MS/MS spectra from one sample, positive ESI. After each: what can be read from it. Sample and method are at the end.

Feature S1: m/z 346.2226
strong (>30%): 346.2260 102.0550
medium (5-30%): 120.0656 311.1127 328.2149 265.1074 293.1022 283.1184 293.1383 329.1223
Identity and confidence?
Fragments with one fitting formula: 120.0656 C4H10NO3+, 102.0550 C4H8NO2+. Observed at 4.3 min.

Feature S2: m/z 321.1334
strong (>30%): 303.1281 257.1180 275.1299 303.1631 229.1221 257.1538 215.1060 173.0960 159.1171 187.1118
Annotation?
Neutral losses: CH2O2 + H2O to 257.1180. Fragments with one fitting formula: 159.1171 C12H15+. Observed at 4.4 min.

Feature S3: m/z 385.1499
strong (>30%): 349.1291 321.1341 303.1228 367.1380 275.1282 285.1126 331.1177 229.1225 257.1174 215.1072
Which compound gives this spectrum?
Ion C18H25O9+, likely [M+H]+ of C18H24O9; structure open. Observed at 4.4 min.
Annotated peaks: 367.1380: C18H23O8+ (loss of H2O); 349.1291: C18H21O7+ (loss of 2 H2O); 331.1177: C18H19O6+ (loss of 3 H2O); 321.1341: C17H21O6+ (loss of CH2O2 + H2O); 303.1228: C17H19O5+ (loss of CH6O4); 285.1126: C17H17O4+; 275.1282: C16H19O4+; 257.1174: C16H17O3+; 229.1225: C15H17O2+; 215.1072: C14H15O2+

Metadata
Source given for the study: environmental samples
Mass spectrometer: Q Exactive
Material: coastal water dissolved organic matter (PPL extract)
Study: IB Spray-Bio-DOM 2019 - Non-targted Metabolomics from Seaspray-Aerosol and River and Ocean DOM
